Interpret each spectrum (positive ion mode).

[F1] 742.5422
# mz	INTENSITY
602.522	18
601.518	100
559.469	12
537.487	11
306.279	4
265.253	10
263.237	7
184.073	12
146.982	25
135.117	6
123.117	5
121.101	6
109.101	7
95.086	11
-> By mass alone: 135.117 C10H15+, 123.117 C9H15+, 121.101 C9H13+, 109.101 C8H13+, 95.086 C7H11+. Formula candidates: C39H77NNaO10+ (89% of fragment height). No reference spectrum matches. Observed at 53.1 min.

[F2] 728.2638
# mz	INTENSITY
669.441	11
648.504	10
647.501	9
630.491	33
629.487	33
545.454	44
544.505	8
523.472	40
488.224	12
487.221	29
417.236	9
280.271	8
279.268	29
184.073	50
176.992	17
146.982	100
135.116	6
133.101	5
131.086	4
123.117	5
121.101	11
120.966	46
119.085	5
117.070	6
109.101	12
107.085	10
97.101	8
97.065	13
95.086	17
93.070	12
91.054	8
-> By mass alone: 135.116 C10H15+, 123.117 C9H15+, 121.101 C9H13+, 119.085 C9H11+, 117.070 C9H9+, 109.101 C8H13+, 107.085 C8H11+, 97.101 C7H13+, 97.065 C6H9O+, 95.086 C7H11+, 93.070 C7H9+, 91.054 C7H7+. No formula scored well. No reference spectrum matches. Observed at 53.5 min.

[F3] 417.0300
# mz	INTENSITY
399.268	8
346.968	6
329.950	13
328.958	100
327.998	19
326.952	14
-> Formula candidates: C12H15N2NaO11P+ (51% of fragment height). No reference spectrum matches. Observed at 53.9 min.

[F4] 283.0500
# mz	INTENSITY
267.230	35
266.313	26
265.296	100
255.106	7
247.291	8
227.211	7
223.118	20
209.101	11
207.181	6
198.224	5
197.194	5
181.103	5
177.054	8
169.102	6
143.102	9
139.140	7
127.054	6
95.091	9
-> By mass alone: 127.054 C10H7+. No formula scored well. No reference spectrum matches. Observed at 53.9 min.

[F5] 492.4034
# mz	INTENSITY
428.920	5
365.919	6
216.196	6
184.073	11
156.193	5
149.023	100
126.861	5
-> Best ion formula, uncertain: C30H54NO4+. Estimated probability 0.72. Observed at 56.7 min.
Fragment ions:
  216.196: C12H26NO2+
  184.073: C9H12O4+•
  149.023: C8H5O3+

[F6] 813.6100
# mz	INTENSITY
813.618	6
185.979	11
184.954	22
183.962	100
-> Best ion formula, uncertain: C45H86N2O8P+. Observed at 56.8 min.

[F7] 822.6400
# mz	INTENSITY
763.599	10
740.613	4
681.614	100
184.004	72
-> Best ion formula, uncertain: C48H89NO7P+. Observed at 58.4 min.

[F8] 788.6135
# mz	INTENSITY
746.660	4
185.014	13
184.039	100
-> Likely the lipid PC 36:1 (C44H86NO8P, [M+H]+). Estimated probability 0.72. Observed at 59.1 min.
Fragment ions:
  184.039: C11H6NO2+

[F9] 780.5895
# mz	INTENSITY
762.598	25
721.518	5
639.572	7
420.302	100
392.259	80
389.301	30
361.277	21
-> Likely the lipid PE O-40:5 (C45H82NO7P, [M+H]+). A better scan would help confirm this. Estimated probability 0.89. Observed at 61.2 min.
Fragment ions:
  721.518: C42H74O7P+ loss of C3H9N
  639.572: C43H75O3+
  392.259: C26H34NO2+
  361.277: C26H35N+•

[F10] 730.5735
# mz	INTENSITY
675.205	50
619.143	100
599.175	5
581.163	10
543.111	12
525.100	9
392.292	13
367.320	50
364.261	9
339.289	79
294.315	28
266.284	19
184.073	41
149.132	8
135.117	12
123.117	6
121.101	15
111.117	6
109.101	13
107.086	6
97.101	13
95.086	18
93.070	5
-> Ion formula C41H81NO7P+; adduct and structure open. Estimated probability 1.00. Observed at 61.9 min.
Fragment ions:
  392.292: C20H43NO4P+
  367.320: C23H43O3+
  364.261: C18H39NO4P+
  339.289: C21H39O3+
  294.315: C20H40N+
  266.284: C18H36N+
  184.073: C5H15NO4P+
  149.132: C11H17+
  135.117: C10H15+
  123.117: C9H15+
  121.101: C9H13+
  111.117: C8H15+
  109.101: C8H13+
  107.086: C8H11+
  97.101: C7H13+
  95.086: C7H11+
  93.070: C7H9+

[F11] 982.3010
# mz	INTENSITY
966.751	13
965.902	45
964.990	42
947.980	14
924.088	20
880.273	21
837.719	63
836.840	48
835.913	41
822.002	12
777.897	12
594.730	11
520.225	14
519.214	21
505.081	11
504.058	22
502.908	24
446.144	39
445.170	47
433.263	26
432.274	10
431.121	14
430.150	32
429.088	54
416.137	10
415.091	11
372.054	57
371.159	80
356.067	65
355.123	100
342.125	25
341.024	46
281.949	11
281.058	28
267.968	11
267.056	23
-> Best ion formula, uncertain: C40H56NO27+. Estimated probability 0.52. Observed at 62.0 min.
Fragment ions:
  880.273: C36H50NO24+
  505.081: C19H21O16+
  504.058: C25H14NO11+
  446.144: C22H24NO9+
  445.170: C20H29O11+
  432.274: C25H38NO5+
  431.121: C21H21NO9+•
  430.150: C22H24NO8+
  429.088: C14H21O15+
  415.091: C10H23O17+
  372.054: C11H16O14+•
  371.159: C17H25NO8+•
  356.067: C7H18NO15+
  355.123: C13H23O11+
  342.125: C23H18O3+•

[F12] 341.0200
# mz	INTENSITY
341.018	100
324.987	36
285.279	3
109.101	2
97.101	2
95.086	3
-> By mass alone: 109.101 C8H13+, 97.101 C7H13+, 95.086 C7H11+. No formula scored well. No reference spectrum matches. Observed at 62.3 min.

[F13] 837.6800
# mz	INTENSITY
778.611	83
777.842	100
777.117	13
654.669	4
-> Ion formula C47H95N2NaO6P+; adduct and structure open. A better scan would help confirm this. Some main peaks are unassigned, so the spectrum may be mixed. Observed at 63.2 min.

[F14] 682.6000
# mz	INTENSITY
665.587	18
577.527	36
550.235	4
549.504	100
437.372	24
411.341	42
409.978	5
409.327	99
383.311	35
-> Best ion formula, uncertain: C41H80NO6+. A better scan would help confirm this. Some main peaks are unassigned, so the spectrum may be mixed. Observed at 64.0 min.

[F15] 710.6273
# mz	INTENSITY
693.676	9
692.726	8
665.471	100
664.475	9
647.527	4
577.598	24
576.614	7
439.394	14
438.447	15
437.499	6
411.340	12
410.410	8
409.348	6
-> Best ion formula, uncertain: C43H84NO6+. Some main peaks are unassigned, so the spectrum may be mixed. Observed at 64.1 min.

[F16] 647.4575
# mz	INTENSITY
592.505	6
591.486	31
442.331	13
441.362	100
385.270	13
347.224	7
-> Ion formula C42H64O3P+; adduct and structure open. A better scan would help confirm this. Observed at 64.5 min.

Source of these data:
Organism or sample type: Mus musculus
Instrument: LTQ Orbitrap Velos
Study design: Mouse lungs were collected after infection with wild-type H7N9 influenza virus, mutant H7N9 viruses or mock inoculum. Lipidomics was measured at 1, 2, 4 and 7 days post infection to follow the host lipid response over time.
Method: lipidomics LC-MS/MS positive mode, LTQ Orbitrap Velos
Time: 2 days
Material: lung
Study: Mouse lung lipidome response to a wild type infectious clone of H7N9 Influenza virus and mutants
Tags: omics, lipidomics, H7N9
Repository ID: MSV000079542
